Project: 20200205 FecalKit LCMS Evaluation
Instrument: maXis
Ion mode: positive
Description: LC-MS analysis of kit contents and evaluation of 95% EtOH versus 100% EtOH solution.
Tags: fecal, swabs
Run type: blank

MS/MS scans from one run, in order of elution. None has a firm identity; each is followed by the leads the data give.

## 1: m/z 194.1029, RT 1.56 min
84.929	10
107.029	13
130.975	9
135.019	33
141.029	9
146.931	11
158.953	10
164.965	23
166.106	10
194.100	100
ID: Precursor loses CO to 166.106. No confident formula. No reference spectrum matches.

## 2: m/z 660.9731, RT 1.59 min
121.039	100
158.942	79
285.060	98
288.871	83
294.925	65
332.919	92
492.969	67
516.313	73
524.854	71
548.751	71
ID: Likely inorganic or metal-containing ion. Estimated probability 0.65.

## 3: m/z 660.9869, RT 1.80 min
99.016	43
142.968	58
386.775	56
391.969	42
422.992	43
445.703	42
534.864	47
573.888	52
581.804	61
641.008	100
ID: Likely inorganic or metal-containing ion. Estimated probability 0.65.

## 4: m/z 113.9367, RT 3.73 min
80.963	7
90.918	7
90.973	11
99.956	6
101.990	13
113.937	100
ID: Likely inorganic or metal-containing ion. Estimated probability 0.65.

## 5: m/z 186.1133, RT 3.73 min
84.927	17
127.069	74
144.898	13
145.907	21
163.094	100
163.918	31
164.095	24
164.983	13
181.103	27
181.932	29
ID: Tentative composition C9H16NO3+. Some main peaks are unassigned, so the spectrum may be mixed.

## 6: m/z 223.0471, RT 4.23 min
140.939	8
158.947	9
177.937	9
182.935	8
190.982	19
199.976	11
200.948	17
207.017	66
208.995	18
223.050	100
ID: Likely inorganic or metal-containing ion. Estimated probability 0.65.

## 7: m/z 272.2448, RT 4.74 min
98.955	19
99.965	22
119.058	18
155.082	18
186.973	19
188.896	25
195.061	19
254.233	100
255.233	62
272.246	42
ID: Precursor loses H2O to 254.233. No confident formula. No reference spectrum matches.

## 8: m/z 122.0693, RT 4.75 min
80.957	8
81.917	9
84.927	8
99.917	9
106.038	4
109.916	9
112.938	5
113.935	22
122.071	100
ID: Likely inorganic or metal-containing ion. Estimated probability 0.80.
